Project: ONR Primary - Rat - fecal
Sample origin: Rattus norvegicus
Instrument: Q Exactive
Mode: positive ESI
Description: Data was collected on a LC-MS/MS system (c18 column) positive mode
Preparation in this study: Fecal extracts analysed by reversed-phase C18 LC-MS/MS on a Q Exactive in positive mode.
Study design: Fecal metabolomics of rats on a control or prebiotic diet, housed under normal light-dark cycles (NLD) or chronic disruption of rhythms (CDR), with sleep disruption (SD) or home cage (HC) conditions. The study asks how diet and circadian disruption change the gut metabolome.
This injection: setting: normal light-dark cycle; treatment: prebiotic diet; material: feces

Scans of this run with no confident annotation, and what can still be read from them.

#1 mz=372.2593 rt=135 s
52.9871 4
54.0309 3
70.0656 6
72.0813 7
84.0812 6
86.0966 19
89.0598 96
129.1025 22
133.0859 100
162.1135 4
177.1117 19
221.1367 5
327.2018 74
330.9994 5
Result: Likely formula C16H34O8 ([M+NH4]+, ion C16H38NO8+). Class: Organooxygen compounds. Confidence 0.84.
Peak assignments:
- 89.0598 C4H9O2+
- 133.0859 C6H13O3+
- 162.1135 C7H16NO3+
- 177.1117 C8H17O4+
- 327.2018 C14H31O8+ loss of C2H7N
Chance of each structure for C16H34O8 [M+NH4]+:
- CCOCCOCCOCCOCCOCCOCCOCCO (0.30)
- CCC(O)COCCOCCOCCOCCOCCOCCO (0.05)
- not listed (0.65)

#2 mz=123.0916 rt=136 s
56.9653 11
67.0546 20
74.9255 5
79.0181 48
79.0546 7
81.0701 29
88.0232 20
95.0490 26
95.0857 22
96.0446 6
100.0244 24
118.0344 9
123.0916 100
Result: Ion formula probably C7H11N2+. This scan alone may not settle the call.

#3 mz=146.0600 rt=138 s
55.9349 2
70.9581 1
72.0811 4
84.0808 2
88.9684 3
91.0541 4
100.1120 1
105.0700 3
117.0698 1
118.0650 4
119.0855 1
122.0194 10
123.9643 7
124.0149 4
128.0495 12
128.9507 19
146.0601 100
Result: Ion formula C9H8NO+; adduct and structure open.

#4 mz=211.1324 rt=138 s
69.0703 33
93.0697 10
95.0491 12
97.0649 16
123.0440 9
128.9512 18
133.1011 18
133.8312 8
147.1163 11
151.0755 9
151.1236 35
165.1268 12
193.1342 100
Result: Ion formula probably C12H19O3+. This scan alone may not settle the call.

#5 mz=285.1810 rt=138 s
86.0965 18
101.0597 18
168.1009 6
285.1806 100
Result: Ion formula probably C14H25N2O4+. This spectrum alone may not be enough to confirm it. Confidence 0.50.
Peak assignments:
- 86.0965 C5H12N+
- 101.0597 C5H9O2+
- 285.1806 C14H25N2O4+ precursor

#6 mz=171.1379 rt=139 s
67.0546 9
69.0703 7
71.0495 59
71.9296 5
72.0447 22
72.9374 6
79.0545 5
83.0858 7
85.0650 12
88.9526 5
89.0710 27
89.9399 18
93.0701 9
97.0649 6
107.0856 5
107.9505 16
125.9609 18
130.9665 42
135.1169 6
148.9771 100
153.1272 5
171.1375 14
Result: Ion formula C10H19O2+; adduct and structure open. Some main peaks are unassigned, so the spectrum may be mixed.

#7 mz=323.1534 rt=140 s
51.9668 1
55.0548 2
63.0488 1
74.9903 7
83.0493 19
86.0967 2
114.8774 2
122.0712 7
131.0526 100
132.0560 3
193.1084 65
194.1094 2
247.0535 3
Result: Candidate ion formulas, none certain: C15H23N4O2S+ (82% of fragment height). If right, neutral C15H22N4O2S, [M+H]+. Assuming C15H23N4O2S+: fragments: 193.1084 C9H13N4O+, 131.0526 C6H11OS+, 122.0712 C6H8N3+, 83.0493 C5H7O+, 74.9903 C2H3OS+. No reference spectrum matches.

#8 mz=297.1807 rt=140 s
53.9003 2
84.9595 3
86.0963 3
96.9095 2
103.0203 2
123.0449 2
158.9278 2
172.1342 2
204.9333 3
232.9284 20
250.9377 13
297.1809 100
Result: Reads as inorganic or metal-containing ion. Confidence 0.80.

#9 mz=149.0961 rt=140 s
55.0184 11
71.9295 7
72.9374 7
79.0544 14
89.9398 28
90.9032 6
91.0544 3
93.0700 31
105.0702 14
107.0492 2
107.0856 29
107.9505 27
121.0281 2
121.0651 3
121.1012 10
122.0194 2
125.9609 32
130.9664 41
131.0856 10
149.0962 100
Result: Ion formula C10H13O+; adduct and structure open.

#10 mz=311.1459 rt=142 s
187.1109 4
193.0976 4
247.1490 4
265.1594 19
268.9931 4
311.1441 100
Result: Candidate ion formulas, none certain: C20H23OS+ (53% of fragment height). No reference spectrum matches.

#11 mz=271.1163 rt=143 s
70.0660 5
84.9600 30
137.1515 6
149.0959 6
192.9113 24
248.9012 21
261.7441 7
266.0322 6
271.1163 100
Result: Reads as inorganic or metal-containing ion. Confidence 0.80.

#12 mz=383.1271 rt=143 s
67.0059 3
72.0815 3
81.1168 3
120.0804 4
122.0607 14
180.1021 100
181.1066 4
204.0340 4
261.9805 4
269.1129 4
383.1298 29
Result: Fragments with one fitting formula: 122.0607 C7H8NO+. Candidate ion formulas, none certain: C17H23N2O6S+ (80% of fragment height). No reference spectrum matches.

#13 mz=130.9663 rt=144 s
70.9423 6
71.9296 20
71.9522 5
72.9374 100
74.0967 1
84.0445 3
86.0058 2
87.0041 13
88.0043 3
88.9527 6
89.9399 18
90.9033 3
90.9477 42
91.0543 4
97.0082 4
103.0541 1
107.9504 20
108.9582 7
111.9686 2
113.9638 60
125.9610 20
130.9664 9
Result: Reads as inorganic or metal-containing ion. Confidence 0.80.

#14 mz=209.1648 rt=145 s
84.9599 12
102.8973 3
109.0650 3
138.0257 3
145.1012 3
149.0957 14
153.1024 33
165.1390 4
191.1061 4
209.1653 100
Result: Likely formula C12H20N2O ([M+H]+, ion C12H21N2O+). Confidence 0.76.
Peak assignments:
- 109.0650 C7H9O+
- 145.1012 C11H13+ loss of CH8N2O
- 149.0957 C10H13O+ loss of C2H8N2
- 153.1024 C8H13N2O+ loss of C4H8
- 165.1390 C10H17N2+ loss of C2H4O
- 209.1653 C12H21N2O+ precursor

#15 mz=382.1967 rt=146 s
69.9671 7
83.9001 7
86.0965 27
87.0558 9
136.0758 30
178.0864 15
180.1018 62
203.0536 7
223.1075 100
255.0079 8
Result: [M+H]+ of C18H27N3O6; a weak lead is Ser-Tyr-Ile, CCC(C)C(NC(=O)C(Cc1ccc(O)cc1)NC(=O)C(N)CO)C(=O)O or something close to it. Confidence 0.51.
Peak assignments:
- 86.0965 C5H12N+
- 87.0558 C3H7N2O+
- 136.0758 C8H10NO+
- 178.0864 C10H12NO2+
- 180.1018 C10H14NO2+
- 223.1075 C11H15N2O3+
Chance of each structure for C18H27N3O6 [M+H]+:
- Ser-Tyr-Leu, CC(C)CC(NC(=O)C(Cc1ccc(O)cc1)NC(=O)C(N)CO)C(=O)O (0.07)
- Ser-Tyr-Ile, CCC(C)C(NC(=O)C(Cc1ccc(O)cc1)NC(=O)C(N)CO)C(=O)O (0.07)
- Tyr-Ser-Leu, CC(C)CC(NC(=O)C(CO)NC(=O)C(N)Cc1ccc(O)cc1)C(=O)O (0.03)
- not listed (0.83)
